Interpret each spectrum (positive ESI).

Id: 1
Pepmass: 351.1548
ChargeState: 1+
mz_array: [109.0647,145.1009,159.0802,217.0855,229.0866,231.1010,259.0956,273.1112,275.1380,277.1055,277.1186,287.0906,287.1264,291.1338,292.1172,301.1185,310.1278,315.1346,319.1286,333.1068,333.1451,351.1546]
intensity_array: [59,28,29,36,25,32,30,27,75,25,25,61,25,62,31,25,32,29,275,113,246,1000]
annotation: ["C7H9O+","C11H13+","C11H11O+","C13H13O3+","C14H13O3+","C14H15O3+","C15H15O4+","C16H17O4+","C15H19N2O3+",null,"C14H17N2O4+","C16H15O5+",null,"C15H19N2O4+","C15H18NO5+","C16H17N2O4+","C15H20NO6+","C17H19N2O4+","C16H19N2O5+",null,"C17H21N2O5+","C17H23N2O6+ (precursor)"]
Annotation: Ion formula C17H23N2O6+; adduct and structure open. This scan alone may not settle the call. Elutes at 5.4 min.

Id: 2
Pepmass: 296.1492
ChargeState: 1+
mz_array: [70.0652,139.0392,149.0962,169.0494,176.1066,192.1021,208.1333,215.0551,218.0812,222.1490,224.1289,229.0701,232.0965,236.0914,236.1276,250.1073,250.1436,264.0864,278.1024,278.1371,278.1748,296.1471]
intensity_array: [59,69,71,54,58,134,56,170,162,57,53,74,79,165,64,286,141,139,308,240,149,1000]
annotation: ["C4H8N+","C7H7O3+","C10H13O+","C8H9O4+","C11H14NO+","C11H14NO2+","C12H18NO2+",null,"C12H12NO3+","C13H20NO2+","C12H18NO3+",null,"C13H14NO3+","C12H14NO4+","C13H18NO3+","C13H16NO4+","C14H20NO3+",null,null,null,null,"C15H22NO5+ (precursor)"]
Annotation: Ion formula probably C15H22NO5+. Elutes at 5.5 min.
Structure candidates for C15H21NO5 [M+H]+, most likely first: CC(C)OCCCN1CC23C=CC(O2)C(C(=O)O)C3C1=O, p=0.15; not listed, p=0.85

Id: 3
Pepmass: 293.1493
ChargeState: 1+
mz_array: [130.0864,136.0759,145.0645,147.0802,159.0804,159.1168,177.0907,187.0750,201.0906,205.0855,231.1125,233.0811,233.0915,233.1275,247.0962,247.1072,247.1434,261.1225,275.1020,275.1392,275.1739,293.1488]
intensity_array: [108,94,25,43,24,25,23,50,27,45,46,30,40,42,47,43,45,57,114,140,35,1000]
annotation: ["C6H12NO2+","C8H10NO+","C10H9O+","C10H11O+","C11H11O+","C12H15+","C11H13O2+","C12H11O2+","C13H13O2+","C12H13O3+","C13H15N2O2+","C13H13O4+","C12H13N2O3+","C13H17N2O2+","C14H15O4+","C13H15N2O3+","C14H19N2O2+","C14H17N2O3+",null,"C15H19N2O3+",null,"C15H21N2O4+ (precursor)"]
Annotation: Ion C15H21N2O4+, likely [M+H]+ of C15H20N2O4; structure open. Elutes at 5.4 min.

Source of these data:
Listed for the study as a whole: Synechococcus, environmental samples
MS platform: Q Exactive
Study design: Interlaboratory comparison of LC-MS/MS profiling of marine dissolved organic matter and algal extracts. Samples from one lab were run in positive mode with replicate injections.
Preparation in this study: Positive mode LC-MS/MS on a Q Exactive; marine dissolved organic matter and algal extracts.
Sample metadata: method: positive mode MS/MS, Q Exactive
Dataset: DOM Interlab-LCMS 2021 - lab22
Tags: interlab study, DOM
MassIVE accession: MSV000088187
